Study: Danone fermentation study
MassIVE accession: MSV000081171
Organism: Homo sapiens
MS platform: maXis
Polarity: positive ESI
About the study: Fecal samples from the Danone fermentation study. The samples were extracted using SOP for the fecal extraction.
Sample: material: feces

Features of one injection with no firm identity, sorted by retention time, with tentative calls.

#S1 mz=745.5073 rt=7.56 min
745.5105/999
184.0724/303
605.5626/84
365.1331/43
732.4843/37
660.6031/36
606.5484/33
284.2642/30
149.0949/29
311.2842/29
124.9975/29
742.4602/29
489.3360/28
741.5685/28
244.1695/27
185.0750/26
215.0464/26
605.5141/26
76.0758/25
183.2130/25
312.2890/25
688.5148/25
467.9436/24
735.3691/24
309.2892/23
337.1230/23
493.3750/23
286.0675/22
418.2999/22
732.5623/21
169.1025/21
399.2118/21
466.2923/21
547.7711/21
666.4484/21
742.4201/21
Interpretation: Low-mass fragments fit 76.0758 C3H10NO+.

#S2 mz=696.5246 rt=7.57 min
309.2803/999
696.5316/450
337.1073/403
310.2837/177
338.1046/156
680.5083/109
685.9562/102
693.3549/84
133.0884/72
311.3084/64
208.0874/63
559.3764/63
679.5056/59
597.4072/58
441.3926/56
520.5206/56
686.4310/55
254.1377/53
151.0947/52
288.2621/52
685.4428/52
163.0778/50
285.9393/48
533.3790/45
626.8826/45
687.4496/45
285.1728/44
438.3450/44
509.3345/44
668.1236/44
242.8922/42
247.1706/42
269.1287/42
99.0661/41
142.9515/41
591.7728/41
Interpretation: Ion formula probably C36H74NO11+. A better scan would help confirm this.

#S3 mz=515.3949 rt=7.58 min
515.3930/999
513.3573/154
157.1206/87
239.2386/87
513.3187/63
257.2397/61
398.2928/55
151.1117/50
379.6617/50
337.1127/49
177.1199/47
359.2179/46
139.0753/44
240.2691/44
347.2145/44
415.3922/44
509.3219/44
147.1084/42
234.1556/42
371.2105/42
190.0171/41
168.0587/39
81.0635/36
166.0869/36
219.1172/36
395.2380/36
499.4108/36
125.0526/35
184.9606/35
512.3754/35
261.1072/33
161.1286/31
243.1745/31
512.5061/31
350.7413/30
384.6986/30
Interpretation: Low-mass fragments fit 166.0869 C9H12NO2+, 151.1117 C10H15O+.

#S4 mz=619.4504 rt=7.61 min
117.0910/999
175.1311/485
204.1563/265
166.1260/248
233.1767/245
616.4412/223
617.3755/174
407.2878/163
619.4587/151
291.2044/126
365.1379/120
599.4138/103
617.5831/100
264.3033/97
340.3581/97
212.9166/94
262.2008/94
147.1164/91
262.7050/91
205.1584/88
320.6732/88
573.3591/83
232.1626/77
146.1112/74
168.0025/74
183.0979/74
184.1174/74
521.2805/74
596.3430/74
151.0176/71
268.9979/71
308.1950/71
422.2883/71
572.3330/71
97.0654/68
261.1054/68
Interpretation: Low-mass fragments fit 147.1164 C11H15+, 117.0910 C6H13O2+, 97.0654 C6H9O+.

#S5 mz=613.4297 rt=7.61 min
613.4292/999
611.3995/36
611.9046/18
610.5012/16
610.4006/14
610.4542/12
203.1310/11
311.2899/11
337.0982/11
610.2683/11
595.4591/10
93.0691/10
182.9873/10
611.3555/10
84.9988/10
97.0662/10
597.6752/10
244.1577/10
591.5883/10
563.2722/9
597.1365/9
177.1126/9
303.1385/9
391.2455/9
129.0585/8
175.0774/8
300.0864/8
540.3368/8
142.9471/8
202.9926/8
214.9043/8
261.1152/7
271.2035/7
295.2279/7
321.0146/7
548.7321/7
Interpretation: Ion formula probably C32H62NaO9+. Another ion of the same compound would help confirm this.

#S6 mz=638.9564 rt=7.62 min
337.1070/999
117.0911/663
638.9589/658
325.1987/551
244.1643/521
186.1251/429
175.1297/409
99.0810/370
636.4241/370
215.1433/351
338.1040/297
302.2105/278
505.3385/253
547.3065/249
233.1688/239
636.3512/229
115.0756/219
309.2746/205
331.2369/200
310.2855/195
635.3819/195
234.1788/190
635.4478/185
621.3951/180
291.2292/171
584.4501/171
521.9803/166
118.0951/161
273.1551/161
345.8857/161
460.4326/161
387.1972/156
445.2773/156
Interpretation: Low-mass fragments fit 117.0911 C6H13O2+, 115.0756 C6H11O2+, 99.0810 C6H11O+.

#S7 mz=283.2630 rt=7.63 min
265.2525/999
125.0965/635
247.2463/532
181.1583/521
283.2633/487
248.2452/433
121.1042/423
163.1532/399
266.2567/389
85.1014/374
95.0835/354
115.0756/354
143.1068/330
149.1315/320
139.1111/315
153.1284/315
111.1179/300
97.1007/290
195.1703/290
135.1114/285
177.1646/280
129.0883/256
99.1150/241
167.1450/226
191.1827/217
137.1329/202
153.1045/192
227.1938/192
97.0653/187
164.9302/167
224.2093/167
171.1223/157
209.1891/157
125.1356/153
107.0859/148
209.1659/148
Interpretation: Precursor loses H2O to 265.2525. Composition C18H35O2+; not identified further. A better scan would help confirm this. Much of the strong signal is not assigned to this ion.

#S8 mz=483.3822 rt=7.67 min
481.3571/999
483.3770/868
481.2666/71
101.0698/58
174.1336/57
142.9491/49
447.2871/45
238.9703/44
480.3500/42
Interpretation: Ion formula probably C30H52NaO3+. A better scan would help confirm this.

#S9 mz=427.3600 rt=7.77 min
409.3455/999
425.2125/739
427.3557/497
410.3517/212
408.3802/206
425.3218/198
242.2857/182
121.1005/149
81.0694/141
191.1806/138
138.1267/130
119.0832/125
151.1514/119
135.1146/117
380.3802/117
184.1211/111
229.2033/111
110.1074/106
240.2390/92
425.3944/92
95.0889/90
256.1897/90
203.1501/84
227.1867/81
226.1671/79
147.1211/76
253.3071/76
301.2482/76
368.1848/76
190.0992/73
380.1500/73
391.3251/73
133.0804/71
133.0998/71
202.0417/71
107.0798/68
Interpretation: Low-mass fragments fit 138.1267 C9H16N+, 121.1005 C9H13+, 81.0694 C6H9+.

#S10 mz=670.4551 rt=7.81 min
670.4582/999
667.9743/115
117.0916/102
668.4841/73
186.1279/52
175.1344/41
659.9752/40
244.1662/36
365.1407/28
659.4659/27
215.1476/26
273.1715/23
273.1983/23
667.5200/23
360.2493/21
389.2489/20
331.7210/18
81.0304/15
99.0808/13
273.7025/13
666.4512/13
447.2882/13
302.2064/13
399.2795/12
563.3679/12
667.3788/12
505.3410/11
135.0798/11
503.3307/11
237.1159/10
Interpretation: Low-mass fragments fit 117.0916 C6H13O2+, 99.0808 C6H11O+.

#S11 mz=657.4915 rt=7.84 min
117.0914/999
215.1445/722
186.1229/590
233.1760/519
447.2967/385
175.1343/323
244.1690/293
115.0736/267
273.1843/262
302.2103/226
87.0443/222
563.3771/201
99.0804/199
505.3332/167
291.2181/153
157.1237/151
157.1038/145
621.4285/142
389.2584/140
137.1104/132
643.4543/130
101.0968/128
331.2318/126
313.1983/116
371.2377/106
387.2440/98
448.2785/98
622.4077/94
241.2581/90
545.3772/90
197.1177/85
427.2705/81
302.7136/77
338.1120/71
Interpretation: Low-mass fragments fit 117.0914 C6H13O2+, 101.0968 C6H13O+, 87.0443 C4H7O2+.

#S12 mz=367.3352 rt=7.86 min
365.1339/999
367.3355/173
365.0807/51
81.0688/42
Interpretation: Composition C27H43+; not identified further. A better scan would help confirm this. Much of the strong signal is not assigned to this ion.

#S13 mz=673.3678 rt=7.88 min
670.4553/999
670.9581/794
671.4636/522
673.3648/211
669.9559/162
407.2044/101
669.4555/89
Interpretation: Ion formula probably C39H54NaO8+. Another ion of the same compound would help confirm this. Much of the strong signal is not assigned to this ion.

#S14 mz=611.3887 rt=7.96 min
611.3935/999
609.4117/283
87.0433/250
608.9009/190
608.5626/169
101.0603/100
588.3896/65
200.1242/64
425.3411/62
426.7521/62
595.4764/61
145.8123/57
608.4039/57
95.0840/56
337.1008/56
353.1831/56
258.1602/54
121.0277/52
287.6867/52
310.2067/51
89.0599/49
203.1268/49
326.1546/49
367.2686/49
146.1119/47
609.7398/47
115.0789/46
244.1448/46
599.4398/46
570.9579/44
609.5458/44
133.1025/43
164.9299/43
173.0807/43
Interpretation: Low-mass fragments fit 101.0603 C5H9O2+, 89.0599 C4H9O2+, 87.0433 C4H7O2+.

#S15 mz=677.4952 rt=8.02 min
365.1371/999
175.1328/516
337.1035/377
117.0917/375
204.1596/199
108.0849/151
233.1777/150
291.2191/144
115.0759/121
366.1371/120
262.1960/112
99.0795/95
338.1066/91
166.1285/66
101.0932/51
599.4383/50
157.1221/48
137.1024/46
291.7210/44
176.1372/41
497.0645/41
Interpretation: Ion formula probably C40H69O8+. A better scan would help confirm this.

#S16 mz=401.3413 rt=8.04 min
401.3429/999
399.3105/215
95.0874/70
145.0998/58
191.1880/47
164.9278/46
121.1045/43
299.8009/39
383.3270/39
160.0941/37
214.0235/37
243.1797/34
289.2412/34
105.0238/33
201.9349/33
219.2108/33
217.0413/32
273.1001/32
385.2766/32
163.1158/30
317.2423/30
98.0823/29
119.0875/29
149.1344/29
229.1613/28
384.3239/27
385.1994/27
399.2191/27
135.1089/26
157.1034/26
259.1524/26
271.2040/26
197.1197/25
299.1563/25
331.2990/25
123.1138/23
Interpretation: Assigned ions: 331.2990 C23H39O+, 271.2040 C19H27O+, 219.2108 C16H27+. Ion formula probably C27H45O2+.
